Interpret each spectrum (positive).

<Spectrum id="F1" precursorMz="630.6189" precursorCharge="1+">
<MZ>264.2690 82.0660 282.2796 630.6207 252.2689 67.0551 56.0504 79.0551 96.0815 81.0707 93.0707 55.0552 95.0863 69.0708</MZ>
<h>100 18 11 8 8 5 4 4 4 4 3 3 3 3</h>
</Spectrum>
Composition C42H80NO2+; not identified further. RT = 468 s CE 40.

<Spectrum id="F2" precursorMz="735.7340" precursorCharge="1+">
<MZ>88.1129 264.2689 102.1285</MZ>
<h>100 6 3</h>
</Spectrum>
Small ions: 88.1129 C5H14N+. Candidate ion formulas, none certain: C47H95N2O3+, score 0.45. RT = 468 s CE 40.

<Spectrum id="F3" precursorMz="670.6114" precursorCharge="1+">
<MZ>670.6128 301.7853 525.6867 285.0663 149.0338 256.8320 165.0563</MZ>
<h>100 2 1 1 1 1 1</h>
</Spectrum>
Composition C42H81NNaO3+; not identified further. This ion alone may not settle the call. RT = 468 s CE 40.

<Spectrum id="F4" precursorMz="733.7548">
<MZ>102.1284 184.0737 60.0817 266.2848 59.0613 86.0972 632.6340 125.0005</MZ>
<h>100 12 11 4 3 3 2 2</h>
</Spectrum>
Candidate ion formulas, none certain: C48H97N2O2+, score 0.51. Top candidate: [M+H]+ of C48H96N2O2. Under C48H97N2O2+: fragments: 102.1284 C6H16N+, 60.0817 C3H10N+. RT = 469 s CE 40.

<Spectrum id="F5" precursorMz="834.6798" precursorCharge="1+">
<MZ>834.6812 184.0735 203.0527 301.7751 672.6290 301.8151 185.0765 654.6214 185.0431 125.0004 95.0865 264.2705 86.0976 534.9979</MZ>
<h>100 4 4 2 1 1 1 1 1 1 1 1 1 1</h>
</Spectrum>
Losses from the precursor: C6H10O5 to 672.6290, C6H12O6 to 654.6214. Small ions: 95.0865 C7H11+. RT = 469 s CE 40.

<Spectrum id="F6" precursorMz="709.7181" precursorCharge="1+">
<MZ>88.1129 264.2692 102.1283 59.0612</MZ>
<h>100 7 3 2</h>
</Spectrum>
Candidate ion formulas, none certain: C45H93N2O3+, score 0.72. Top candidate: [M+H]+ of C45H92N2O3. Under C45H93N2O3+: assigned ions: 264.2692 C18H34N+, 88.1129 C5H14N+. RT = 470 s CE 40.

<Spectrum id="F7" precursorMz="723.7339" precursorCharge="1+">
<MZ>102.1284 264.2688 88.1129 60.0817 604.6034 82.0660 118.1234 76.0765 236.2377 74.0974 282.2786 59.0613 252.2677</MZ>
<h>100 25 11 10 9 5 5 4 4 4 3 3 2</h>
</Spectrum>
Candidate ion formulas, none certain: C46H95N2O3+, score 0.67. Top candidate: [M+H]+ of C46H94N2O3. Under C46H95N2O3+: fragment formulas: 118.1234 C6H16NO+, 102.1284 C6H16N+, 88.1129 C5H14N+, 82.0660 C5H8N+, 76.0765 C3H10NO+, 60.0817 C3H10N+. RT = 470 s CE 40.

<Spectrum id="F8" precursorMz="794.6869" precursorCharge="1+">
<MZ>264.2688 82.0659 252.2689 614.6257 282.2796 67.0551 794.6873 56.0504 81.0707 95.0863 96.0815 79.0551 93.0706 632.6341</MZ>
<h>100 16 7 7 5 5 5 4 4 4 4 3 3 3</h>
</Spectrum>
Composition C48H92NO7+; not identified further. RT = 470 s CE 40.

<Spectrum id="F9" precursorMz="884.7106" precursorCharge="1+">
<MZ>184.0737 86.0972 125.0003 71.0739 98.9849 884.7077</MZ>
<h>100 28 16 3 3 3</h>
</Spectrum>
Ion formula probably C51H99NO8P+. Class: Glycerophospholipids. Estimated probability 0.88. RT = 470 s CE 40.
Peaks:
  m/z 884.7077 C51H99NO8P+ precursor
  m/z 184.0737 C5H15NO4P+
  m/z 125.0003 C2H6O4P+
  m/z 86.0972 C5H12N+

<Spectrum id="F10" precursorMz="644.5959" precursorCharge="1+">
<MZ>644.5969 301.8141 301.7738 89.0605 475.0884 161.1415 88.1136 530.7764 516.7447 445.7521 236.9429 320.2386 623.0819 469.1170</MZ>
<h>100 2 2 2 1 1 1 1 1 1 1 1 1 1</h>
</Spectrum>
Composition C40H79NNaO3+; not identified further. This ion alone may not settle the call. RT = 471 s CE 40.

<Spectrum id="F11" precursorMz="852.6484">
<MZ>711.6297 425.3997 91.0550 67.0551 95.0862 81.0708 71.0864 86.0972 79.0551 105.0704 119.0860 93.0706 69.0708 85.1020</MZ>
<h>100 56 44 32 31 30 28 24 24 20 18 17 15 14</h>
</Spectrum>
Composition C49H91NO8P+; not identified further. Class: Glycerophospholipids. Estimated probability 0.97. RT = 472 s CE 40.
Peaks:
  m/z 119.0860 C9H11+
  m/z 105.0704 C8H9+
  m/z 95.0862 C7H11+
  m/z 93.0706 C7H9+
  m/z 91.0550 C7H7+
  m/z 86.0972 C5H12N+
  m/z 85.1020 C6H13+
  m/z 81.0708 C6H9+
  m/z 79.0551 C6H7+
  m/z 71.0864 C5H11+
  m/z 69.0708 C5H9+
  m/z 67.0551 C5H7+

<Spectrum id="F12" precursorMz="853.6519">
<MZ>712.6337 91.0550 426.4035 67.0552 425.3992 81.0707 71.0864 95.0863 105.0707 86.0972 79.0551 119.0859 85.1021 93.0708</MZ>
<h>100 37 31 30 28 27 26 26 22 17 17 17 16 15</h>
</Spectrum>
Composition C49H91NO8P+; not identified further. Class: Glycerophospholipids. The selected precursor is its M+1 isotope peak. Estimated probability 0.96. RT = 472 s CE 40.

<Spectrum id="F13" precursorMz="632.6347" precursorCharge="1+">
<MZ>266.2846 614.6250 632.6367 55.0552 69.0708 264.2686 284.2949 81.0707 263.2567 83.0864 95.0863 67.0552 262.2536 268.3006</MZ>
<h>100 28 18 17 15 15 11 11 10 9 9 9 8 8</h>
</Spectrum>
Composition C42H82NO2+; not identified further. RT = 472 s CE 40.

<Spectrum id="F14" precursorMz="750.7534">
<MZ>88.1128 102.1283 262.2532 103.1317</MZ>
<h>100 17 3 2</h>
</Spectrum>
Small ions: 102.1283 C6H16N+, 88.1128 C5H14N+. The spectrum may be mixed. RT = 474 s CE 40.

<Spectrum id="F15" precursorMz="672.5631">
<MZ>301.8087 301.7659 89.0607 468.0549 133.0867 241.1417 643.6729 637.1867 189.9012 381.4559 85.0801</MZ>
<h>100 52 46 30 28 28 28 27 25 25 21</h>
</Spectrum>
Ion formula probably C43H75O5+. The selected precursor is its M+1 isotope peak. RT = 475 s CE 40.

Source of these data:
Organism: Homo sapiens
Instrument: Thermo Q Exactive HF hybrid Orbitrap
Treatment: mock infection (DMEM only)
Time: 4 days
Strain: A549
Material: A549 cells
Project: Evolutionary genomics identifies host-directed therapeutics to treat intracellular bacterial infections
